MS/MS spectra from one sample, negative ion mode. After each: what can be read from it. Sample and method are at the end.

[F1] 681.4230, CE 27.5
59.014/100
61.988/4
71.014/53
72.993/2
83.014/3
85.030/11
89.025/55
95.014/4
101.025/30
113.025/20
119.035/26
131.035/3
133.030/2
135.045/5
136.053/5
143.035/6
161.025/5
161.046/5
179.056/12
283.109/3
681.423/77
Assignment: Best ion formula, uncertain: C37H61O11-.
Peak assignments: 59.014 C2H3O2-; 71.014 C3H3O2-; 85.030 C4H5O2-; 89.025 C3H5O3-; 95.014 C5H3O2-; 101.025 C4H5O3-; 113.025 C5H5O3-; 119.035 C4H7O4-; 135.045 C8H7O2-; 143.035 C6H7O4-; 161.025 C9H5O3-; 161.046 C6H9O5-; 179.056 C6H11O6-; 681.423 C37H61O11- precursor

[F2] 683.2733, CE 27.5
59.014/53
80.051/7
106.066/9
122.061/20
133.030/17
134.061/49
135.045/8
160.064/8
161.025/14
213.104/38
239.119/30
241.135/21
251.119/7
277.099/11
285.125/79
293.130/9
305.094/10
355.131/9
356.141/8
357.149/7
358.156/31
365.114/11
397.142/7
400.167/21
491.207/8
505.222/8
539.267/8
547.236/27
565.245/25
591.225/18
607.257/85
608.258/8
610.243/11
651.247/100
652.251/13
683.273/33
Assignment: Neutral losses: CH4O to 651.247. Fragments with one fitting formula: 122.061 C7H8NO-, 106.066 C7H8N-, 80.051 C5H6N-, 59.014 C2H3O2-.

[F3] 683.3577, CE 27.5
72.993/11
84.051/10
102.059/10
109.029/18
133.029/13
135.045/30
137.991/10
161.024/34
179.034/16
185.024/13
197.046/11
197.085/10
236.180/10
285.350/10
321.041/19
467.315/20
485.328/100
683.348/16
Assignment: Fragments with one fitting formula: 109.029 C6H5O2-, 72.993 C2HO3-.

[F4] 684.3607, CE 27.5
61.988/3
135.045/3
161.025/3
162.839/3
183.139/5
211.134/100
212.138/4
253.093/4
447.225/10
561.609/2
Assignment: Tentative formulas, best first: C34H54NO13-, score 0.70. Under C34H54NO13-: peaks explained: 447.225 C21H35O10-, 211.134 C12H19O3-, 183.139 C11H19O2-.

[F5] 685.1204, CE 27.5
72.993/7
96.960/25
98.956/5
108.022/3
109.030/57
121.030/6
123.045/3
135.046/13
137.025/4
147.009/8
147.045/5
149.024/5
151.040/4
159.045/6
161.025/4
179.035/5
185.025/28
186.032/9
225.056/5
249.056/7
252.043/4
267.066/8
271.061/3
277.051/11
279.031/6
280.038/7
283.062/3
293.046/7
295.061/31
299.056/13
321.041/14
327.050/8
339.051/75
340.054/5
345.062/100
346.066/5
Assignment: Best ion formula, uncertain: C35H25O15-.
Peak assignments: 72.993 C2HO3-; 109.030 C6H5O2-; 121.030 C7H5O2-; 135.046 C8H7O2-; 137.025 C7H5O3-; 147.045 C9H7O2-; 149.024 C8H5O3-; 159.045 C10H7O2-; 179.035 C9H7O4-; 225.056 C14H9O3-; 249.056 C16H9O3-; 267.066 C16H11O4-; 277.051 C17H9O4-; 293.046 C17H9O5-; 295.061 C17H11O5-; 299.056 C16H11O6-; 339.051 C18H11O7-; 345.062 C17H13O8-

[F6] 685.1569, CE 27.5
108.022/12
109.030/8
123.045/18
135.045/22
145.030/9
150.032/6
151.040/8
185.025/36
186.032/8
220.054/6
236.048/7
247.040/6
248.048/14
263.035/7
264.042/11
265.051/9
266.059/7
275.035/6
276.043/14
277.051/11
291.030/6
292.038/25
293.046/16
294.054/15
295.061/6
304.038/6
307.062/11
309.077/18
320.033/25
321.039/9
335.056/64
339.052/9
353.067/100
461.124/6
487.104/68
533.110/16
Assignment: [M-H]- of C36H30O14; a weak lead is O=C(C=Cc1ccc(O)c2c1C(C(=O)OC(Cc1ccc(O)c(O)c1)C(=O)O)C(c1ccc(O)c(O)c1)O2)OC(Cc1ccccc1)C(=O)O or something close to it.
Peak assignments: 108.022 C6H4O2-•; 109.030 C6H5O2-; 123.045 C7H7O2-; 135.045 C8H7O2-; 145.030 C9H5O2-; 151.040 C8H7O3-; 265.051 C16H9O4-; 277.051 C17H9O4-; 293.046 C17H9O5-; 294.054 C17H10O5-•; 295.061 C17H11O5-; 307.062 C18H11O5-; 309.077 C18H13O5-; 335.056 C19H11O6-; 339.052 C18H11O7-; 353.067 C19H13O7-; 461.124 C26H21O8-; 487.104 C27H19O9- (C9H10O5 lost); 533.110 C28H21O11- (C8H8O3 lost)

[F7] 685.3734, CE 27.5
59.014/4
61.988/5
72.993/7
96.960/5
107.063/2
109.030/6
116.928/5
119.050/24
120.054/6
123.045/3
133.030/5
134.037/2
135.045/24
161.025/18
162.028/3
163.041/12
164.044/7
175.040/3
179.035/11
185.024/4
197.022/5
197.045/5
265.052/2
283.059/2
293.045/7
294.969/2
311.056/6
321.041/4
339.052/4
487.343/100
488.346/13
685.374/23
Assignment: Fragments with one fitting formula: 109.030 C6H5O2-, 72.993 C2HO3-. Tentative formulas, best first: C34H57N2O10S-, score 0.50.

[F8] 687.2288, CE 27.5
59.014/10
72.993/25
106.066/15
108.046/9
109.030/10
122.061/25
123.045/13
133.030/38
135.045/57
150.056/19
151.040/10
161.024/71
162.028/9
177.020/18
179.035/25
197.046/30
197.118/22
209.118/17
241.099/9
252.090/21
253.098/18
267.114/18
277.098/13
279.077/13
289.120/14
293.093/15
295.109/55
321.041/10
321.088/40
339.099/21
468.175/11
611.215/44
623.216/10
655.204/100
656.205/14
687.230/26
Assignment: Neutral losses: CH4O to 655.204. Fragments with one fitting formula: 123.045 C7H7O2-, 122.061 C7H8NO-, 109.030 C6H5O2-, 108.046 C6H6NO-, 106.066 C7H8N-, 72.993 C2HO3-, 59.014 C2H3O2-.

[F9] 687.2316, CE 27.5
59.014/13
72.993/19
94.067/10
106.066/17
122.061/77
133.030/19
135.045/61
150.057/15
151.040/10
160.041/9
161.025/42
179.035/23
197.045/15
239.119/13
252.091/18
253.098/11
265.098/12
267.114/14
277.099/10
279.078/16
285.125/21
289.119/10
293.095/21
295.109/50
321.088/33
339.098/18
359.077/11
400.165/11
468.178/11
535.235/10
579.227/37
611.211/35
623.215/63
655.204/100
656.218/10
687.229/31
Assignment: Neutral losses: CH2O2 + H2O to 623.215. Fragments with one fitting formula: 122.061 C7H8NO-, 106.066 C7H8N-, 94.067 C6H8N-, 72.993 C2HO3-, 59.014 C2H3O2-.

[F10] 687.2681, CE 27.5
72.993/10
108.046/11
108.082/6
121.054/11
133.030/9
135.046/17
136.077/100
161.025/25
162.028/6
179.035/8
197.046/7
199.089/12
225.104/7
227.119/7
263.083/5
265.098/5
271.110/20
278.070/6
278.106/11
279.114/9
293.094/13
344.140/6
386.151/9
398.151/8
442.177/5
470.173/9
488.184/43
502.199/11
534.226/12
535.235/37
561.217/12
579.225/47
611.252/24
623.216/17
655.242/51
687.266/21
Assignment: Neutral losses: CH4O to 655.242. Fragments with one fitting formula: 136.077 C8H10NO-, 108.082 C7H10N-, 108.046 C6H6NO-, 72.993 C2HO3-.

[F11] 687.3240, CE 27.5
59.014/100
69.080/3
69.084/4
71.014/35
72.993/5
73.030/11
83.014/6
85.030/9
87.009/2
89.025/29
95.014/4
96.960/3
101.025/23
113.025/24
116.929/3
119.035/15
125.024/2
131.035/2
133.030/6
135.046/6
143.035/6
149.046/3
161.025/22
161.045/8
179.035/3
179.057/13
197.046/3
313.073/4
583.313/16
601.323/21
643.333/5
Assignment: Likely formula C33H52O15 ([M-H]-, ion C33H51O15-).
Peak assignments: 59.014 C2H3O2-; 71.014 C3H3O2-; 72.993 C2HO3-; 73.030 C3H5O2-; 83.014 C4H3O2-; 85.030 C4H5O2-; 89.025 C3H5O3-; 101.025 C4H5O3-; 113.025 C5H5O3-; 119.035 C4H7O4-; 133.030 C8H5O2-; 135.046 C8H7O2-; 143.035 C6H7O4-; 161.025 C9H5O3-; 161.045 C6H9O5-; 179.057 C6H11O6-; 583.313 C30H47O11- (C3H4O4 lost); 601.323 C30H49O12- (C3H2O3 lost); 643.333 C32H51O13- (CO2 lost)

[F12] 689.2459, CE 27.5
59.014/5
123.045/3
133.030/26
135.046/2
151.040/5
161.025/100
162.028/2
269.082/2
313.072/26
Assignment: Best ion formula, uncertain: C34H41O15-.
Peak assignments: 59.014 C2H3O2-; 133.030 C8H5O2-; 151.040 C8H7O3-; 161.025 C9H5O3-; 313.072 C17H13O6-

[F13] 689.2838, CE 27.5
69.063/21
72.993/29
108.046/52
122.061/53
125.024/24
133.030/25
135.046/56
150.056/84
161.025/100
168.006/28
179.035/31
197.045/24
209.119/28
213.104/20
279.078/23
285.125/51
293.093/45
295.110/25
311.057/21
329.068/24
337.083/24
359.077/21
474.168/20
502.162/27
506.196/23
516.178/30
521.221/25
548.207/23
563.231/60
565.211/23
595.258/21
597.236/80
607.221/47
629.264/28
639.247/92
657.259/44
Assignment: Neutral losses: CH4O to 657.259, C2H4O2 to 629.264. Fragments with one fitting formula: 125.024 C6H5O3-, 122.061 C7H8NO-, 108.046 C6H6NO-, 72.993 C2HO3-. Tentative formulas, best first: C36H41N4O10-, score 0.10.

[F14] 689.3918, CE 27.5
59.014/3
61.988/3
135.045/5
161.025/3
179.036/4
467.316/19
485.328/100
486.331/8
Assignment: Tentative formulas, best first: C39H53N4O7-, score 0.12.

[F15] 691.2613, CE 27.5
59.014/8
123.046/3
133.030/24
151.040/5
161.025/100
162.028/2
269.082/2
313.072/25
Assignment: Best ion formula, uncertain: C34H43O15-.
Peak assignments: 59.014 C2H3O2-; 133.030 C8H5O2-; 151.040 C8H7O3-; 161.025 C9H5O3-; 313.072 C17H13O6-

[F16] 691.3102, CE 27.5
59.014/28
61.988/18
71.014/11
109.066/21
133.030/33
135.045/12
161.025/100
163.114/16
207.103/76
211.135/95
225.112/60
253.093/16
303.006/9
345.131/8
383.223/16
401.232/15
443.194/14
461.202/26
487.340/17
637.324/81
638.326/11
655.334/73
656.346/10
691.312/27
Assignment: Neutral losses: HCl to 655.334. Fragments with one fitting formula: 109.066 C7H9O-, 71.014 C3H3O2-, 59.014 C2H3O2-.
